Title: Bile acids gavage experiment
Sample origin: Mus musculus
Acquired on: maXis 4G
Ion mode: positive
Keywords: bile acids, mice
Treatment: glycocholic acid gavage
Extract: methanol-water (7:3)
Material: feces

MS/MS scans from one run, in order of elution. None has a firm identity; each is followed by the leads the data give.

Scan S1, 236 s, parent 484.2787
336.2243 Th, 24 | 319.1972 Th, 14 | 318.2160 Th, 38 |
278.1902 Th, 3 | 277.1896 Th, 14 | 207.1214 Th, 12 |
206.1163 Th, 100 | 180.1001 Th, 6 | 171.1477 Th, 7 |
149.0596 Th, 5 (C9H9O2+) | 136.0748 Th, 3 | 120.0824 Th, 5 |
114.0906 Th, 3 | 107.0504 Th, 11 (C7H7O+)
Result: [M+H]+ of C27H37N3O5; best candidate, uncertain: CC(=O)NCCCCN(CCCNC(=O)CCc1ccc(O)cc1)C(=O)CCc1ccc(O)cc1. (p = 0.63).
Candidates for C27H37N3O5 [M+H]+, with the chance of each: CC(=O)NCCCCN(CCCNC(=O)CCc1ccc(O)cc1)C(=O)CCc1ccc(O)cc1, p=0.63 | none of these, p=0.37

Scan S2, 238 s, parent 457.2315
309.1790 Th, 12 | 292.1506 Th, 14 | 291.1624 Th, 7 |
207.1218 Th, 5 | 206.1176 Th, 100 (C12H16NO2+) | 149.0609 Th, 9 (C9H9O2+) |
144.1026 Th, 16 (C7H14NO2+) | 143.1201 Th, 14 | 129.0734 Th, 4 |
126.0909 Th, 18 (C7H12NO+) | 120.0795 Th, 5 | 116.0717 Th, 5 (C5H10NO2+) |
107.0500 Th, 21 (C7H7O+) | 98.0614 Th, 4 (C5H8NO+)
Result: Tentative composition C25H33N2O6+. (p = 0.53)

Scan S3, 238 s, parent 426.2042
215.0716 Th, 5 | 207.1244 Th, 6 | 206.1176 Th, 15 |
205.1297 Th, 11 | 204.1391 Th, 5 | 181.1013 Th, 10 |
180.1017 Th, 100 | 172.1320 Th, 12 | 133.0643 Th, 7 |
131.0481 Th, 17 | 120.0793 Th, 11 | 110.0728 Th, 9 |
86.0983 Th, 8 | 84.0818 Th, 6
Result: Low-mass fragments fit 84.0818 C5H10N+.

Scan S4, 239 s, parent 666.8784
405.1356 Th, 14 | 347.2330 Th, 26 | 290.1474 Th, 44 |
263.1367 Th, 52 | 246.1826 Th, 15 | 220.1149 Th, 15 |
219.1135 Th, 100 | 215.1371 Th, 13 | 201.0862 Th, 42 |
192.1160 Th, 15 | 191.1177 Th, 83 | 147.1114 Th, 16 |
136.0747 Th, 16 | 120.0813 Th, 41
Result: Low-mass fragments fit 120.0813 C8H10N+. Often a marker: 120.0813 (phenylalanine immonium); isomers are possible.

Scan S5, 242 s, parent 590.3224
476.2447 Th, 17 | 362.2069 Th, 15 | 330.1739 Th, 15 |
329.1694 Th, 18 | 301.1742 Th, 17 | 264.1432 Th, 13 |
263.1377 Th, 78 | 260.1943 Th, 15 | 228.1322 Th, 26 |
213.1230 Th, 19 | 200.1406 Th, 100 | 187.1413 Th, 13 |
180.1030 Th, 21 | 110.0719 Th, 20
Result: Not annotated.

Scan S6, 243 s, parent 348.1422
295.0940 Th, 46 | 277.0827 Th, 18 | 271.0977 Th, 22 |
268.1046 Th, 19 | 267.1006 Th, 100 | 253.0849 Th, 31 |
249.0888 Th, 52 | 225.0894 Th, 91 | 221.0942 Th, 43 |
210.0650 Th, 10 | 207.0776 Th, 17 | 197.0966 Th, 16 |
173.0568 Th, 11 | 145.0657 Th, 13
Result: Ion formula C18H22NO6+; adduct and structure open. A better scan would help confirm this.

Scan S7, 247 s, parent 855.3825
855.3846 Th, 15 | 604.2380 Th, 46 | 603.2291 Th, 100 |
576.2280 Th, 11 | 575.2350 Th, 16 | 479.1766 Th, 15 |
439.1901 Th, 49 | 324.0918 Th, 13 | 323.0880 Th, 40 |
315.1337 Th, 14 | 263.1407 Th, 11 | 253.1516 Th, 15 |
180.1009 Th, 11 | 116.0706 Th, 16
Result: Low-mass fragments fit 116.0706 C5H10NO2+.

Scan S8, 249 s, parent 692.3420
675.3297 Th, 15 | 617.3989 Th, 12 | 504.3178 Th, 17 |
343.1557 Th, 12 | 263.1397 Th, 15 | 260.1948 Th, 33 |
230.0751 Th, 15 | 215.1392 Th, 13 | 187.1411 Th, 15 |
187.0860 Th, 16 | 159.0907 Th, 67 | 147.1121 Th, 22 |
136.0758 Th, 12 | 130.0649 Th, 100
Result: Low-mass fragments fit 147.1121 C6H15N2O2+, 130.0649 C9H8N+. Often a marker: 130.0649 (indole methylene); isomers are possible.

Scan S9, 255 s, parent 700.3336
700.3350 Th, 78 (precursor) | 698.3201 Th, 54 | 577.2612 Th, 13 |
576.2572 Th, 26 | 575.2509 Th, 40 | 574.2424 Th, 19 |
573.2386 Th, 26 | 452.1757 Th, 15 | 451.1746 Th, 61 (C21H32NaO7S+) |
450.1697 Th, 100 | 303.1735 Th, 10 | 301.1528 Th, 21 (C14H23NO6+•) |
120.0827 Th, 11 | 116.0717 Th, 8 (C5H10NO2+)
Result: Likely formula C32H55NO12S ([M+Na]+, ion C32H55NNaO12S+). This ion alone may not settle the call. (p = 0.75)

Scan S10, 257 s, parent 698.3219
698.3253 Th, 57 (precursor) | 575.2507 Th, 18 | 574.2400 Th, 15 (C32H36N3O5S+) |
573.2319 Th, 20 | 452.1888 Th, 9 | 452.1591 Th, 11 |
451.1713 Th, 26 | 450.1696 Th, 100 | 301.1513 Th, 17 (C12H21N4O5+) |
263.1415 Th, 9 | 229.1183 Th, 9 (C10H17N2O4+) | 215.1408 Th, 7 (C10H19N2O3+) |
201.1245 Th, 21 (C9H17N2O3+) | 147.1133 Th, 7 (C6H15N2O2+)
Result: Tentative composition C35H48N5O8S+. A better scan would help confirm this. (p = 0.73)

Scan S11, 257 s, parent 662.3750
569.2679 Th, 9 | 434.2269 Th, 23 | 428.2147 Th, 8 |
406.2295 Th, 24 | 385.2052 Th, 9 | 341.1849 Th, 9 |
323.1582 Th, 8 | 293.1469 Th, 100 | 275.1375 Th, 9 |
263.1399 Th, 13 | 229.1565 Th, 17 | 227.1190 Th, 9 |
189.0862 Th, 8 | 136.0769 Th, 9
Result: Low-mass fragments fit 136.0769 C8H10NO+.

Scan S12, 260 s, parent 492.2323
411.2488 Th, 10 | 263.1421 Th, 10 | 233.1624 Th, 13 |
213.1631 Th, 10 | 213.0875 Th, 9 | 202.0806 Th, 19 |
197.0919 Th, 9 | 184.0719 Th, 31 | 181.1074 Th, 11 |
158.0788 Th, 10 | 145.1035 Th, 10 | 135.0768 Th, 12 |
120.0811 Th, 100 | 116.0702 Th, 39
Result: Low-mass fragments fit 120.0811 C8H10N+, 116.0702 C5H10NO2+. Often a marker: 120.0811 (phenylalanine immonium); isomers are possible.

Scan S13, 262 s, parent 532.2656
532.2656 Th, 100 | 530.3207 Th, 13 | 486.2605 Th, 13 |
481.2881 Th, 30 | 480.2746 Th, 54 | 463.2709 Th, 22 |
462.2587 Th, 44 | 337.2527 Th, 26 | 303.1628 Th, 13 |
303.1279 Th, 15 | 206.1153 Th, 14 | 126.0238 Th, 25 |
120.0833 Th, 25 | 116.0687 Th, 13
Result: Unassigned.

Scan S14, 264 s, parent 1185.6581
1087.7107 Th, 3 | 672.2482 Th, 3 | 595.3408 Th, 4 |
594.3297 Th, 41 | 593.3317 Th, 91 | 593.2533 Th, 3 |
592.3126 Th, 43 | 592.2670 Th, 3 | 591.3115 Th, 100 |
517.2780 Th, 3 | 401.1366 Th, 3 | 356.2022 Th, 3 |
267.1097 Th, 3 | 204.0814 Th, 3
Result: Ion formula C66H89N8O12+; adduct and structure open. This ion alone may not settle the call. Much of the strong signal is not assigned to this ion.

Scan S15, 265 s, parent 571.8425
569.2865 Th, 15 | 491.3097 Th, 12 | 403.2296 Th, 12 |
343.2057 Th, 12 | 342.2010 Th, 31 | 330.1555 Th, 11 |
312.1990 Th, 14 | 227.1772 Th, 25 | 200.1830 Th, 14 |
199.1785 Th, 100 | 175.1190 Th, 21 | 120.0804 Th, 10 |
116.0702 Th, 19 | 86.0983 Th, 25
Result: Low-mass fragments fit 120.0804 C8H10N+, 116.0702 C5H10NO2+.

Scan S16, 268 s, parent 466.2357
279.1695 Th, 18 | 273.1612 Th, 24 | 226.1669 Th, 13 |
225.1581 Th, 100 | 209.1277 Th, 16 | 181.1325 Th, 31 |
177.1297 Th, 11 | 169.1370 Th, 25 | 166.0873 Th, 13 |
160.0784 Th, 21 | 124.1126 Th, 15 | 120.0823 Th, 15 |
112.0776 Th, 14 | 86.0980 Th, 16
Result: Tentative composition C23H36N3O5S+. A better scan would help confirm this.

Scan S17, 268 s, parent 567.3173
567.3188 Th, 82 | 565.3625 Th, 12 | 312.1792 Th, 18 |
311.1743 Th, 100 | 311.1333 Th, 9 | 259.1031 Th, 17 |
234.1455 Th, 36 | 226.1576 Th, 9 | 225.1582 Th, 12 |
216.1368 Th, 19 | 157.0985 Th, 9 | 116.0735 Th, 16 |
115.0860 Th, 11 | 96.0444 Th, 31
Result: Low-mass fragments fit 115.0860 C5H11N2O+.

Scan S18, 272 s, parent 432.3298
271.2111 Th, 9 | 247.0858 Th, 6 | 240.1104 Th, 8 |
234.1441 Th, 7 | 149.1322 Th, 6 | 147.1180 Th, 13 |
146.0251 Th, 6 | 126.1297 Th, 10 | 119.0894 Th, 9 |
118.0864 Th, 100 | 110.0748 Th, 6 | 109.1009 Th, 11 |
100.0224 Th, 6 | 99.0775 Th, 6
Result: Candidate ion formulas, none certain: C23H46NO6+ 0.27. Low-mass fragments fit 149.1322 C11H17+, 147.1180 C11H15+, 118.0864 C5H12NO2+, 109.1009 C8H13+.

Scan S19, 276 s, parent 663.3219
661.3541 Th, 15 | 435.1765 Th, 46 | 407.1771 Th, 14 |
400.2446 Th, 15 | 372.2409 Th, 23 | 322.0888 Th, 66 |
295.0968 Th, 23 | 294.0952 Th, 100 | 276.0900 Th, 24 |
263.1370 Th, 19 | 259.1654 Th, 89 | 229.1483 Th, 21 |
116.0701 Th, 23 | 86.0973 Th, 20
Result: Low-mass fragments fit 116.0701 C5H10NO2+, 86.0973 C5H12N+. Often a marker: 86.0973 (leucine or isoleucine immonium); isomers are possible.

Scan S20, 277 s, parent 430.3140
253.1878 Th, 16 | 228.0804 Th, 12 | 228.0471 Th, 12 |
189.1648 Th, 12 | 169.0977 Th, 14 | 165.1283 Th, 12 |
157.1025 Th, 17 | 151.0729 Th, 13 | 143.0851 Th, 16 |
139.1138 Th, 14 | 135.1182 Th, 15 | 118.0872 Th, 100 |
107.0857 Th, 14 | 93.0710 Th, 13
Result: Low-mass fragments fit 165.1283 C11H17O+, 157.1025 C12H13+, 135.1182 C10H15+, 118.0872 C5H12NO2+, 107.0857 C8H11+, 93.0710 C7H9+.

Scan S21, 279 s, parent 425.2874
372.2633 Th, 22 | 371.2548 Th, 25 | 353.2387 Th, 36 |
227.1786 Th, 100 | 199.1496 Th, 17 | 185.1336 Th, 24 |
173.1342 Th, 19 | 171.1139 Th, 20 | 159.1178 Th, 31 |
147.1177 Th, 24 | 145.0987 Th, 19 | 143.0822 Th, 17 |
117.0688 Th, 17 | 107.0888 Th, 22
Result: Tentative composition C24H41O6+. A better scan would help confirm this.

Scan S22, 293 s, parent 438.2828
438.2845 Th, 24 (precursor) | 278.1822 Th, 11 | 277.1771 Th, 45 |
249.1847 Th, 20 (C16H25O2+) | 177.0962 Th, 10 | 177.0529 Th, 28 |
149.0973 Th, 10 (C10H13O+) | 145.0984 Th, 14 | 129.0720 Th, 12 |
123.0443 Th, 100 (C7H7O2+) | 119.0857 Th, 12 (C9H11+) | 95.0870 Th, 18 |
85.0291 Th, 28 (C4H5O2+) | 84.0780 Th, 11
Result: Tentative composition C24H40NO6+. (p = 0.55)

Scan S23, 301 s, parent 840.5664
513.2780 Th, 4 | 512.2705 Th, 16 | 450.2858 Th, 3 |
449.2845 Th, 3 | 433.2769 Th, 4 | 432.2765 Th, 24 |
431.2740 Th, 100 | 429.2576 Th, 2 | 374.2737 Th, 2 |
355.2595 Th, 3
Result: Ion formula C48H80NaO10+; adduct and structure open. The selected precursor is its M+1 isotope peak. (p = 0.96)

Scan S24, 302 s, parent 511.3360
511.3374 Th, 21 (precursor) | 493.3278 Th, 18 (C27H45N2O6+) | 457.3056 Th, 90 (C27H41N2O4+) |
440.2986 Th, 20 (C24H42NO6+) | 439.2916 Th, 96 (C24H41NO6+•) | 415.2185 Th, 24 |
413.2644 Th, 100 (C21H37N2O6+) | 369.2103 Th, 19 | 302.1355 Th, 25 (C14H22O7+•) |
259.1783 Th, 23 | 227.1768 Th, 20 (C12H23N2O2+) | 186.1126 Th, 14 (C9H16NO3+) |
150.0917 Th, 70 (C9H12NO+) | 145.1008 Th, 15 (C11H13+)
Result: Likely formula C27H46N2O7 ([M+H]+, ion C27H47N2O7+). A better scan would help confirm this. (p = 0.72)

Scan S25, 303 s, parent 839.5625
512.2704 Th, 4 | 472.3025 Th, 4 | 449.2910 Th, 5 |
432.2787 Th, 29 | 431.2752 Th, 100 | 429.2542 Th, 3 |
379.2952 Th, 16 | 373.2721 Th, 5 | 361.2850 Th, 6 |
356.2682 Th, 4 | 355.2643 Th, 4 (C24H35O2+) | 263.1396 Th, 3 |
187.0670 Th, 3 | 177.0528 Th, 8 (C8H10NaO3+)
Result: Ion formula C48H80NaO10+; adduct and structure open. A better scan would help confirm this. (p = 0.98)

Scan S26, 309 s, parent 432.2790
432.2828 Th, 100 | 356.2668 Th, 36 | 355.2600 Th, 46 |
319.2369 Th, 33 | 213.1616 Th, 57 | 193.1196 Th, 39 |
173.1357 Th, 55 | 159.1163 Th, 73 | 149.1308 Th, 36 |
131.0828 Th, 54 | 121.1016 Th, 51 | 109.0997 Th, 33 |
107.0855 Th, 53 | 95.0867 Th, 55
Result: Low-mass fragments fit 121.1016 C9H13+, 107.0855 C8H11+, 95.0867 C7H11+.

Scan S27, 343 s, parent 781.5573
391.2835 Th, 55 (C24H39O4+) | 390.2722 Th, 27 | 389.2690 Th, 100 (C24H37O4+) |
374.2725 Th, 17 | 373.2733 Th, 73 (C24H37O3+) | 371.2568 Th, 23 (C24H35O3+) |
357.2800 Th, 80 (C24H37O2+) | 355.2608 Th, 39 | 353.2446 Th, 11 |
339.2625 Th, 13 | 327.2615 Th, 22 | 309.2481 Th, 14 |
135.1169 Th, 11 (C10H15+) | 109.1027 Th, 10
Result: Ion formula C48H77O8+; adduct and structure open. A better scan would help confirm this. (p = 0.95)

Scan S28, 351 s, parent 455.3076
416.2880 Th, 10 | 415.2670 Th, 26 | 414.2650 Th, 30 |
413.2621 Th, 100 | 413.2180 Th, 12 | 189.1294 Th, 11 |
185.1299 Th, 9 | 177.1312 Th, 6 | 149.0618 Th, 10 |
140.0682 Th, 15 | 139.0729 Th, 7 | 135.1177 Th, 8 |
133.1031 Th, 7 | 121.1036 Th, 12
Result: Neutral losses: C3H6 to 413.2621. Low-mass fragments fit 135.1177 C10H15+.

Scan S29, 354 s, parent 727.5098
414.2678 Th, 5 | 413.2668 Th, 12 | 340.2413 Th, 4 |
339.2489 Th, 17 | 338.2379 Th, 24 | 337.2333 Th, 100 (C18H34NaO4+) |
336.2206 Th, 10 | 336.1784 Th, 5 | 335.2153 Th, 34 |
335.1840 Th, 12 | 277.2167 Th, 5 (C18H29O2+) | 245.0832 Th, 5 |
148.0484 Th, 4 | 147.0453 Th, 6 (C9H7O2+)
Result: Tentative composition C42H72NaO8+. (p = 0.65)
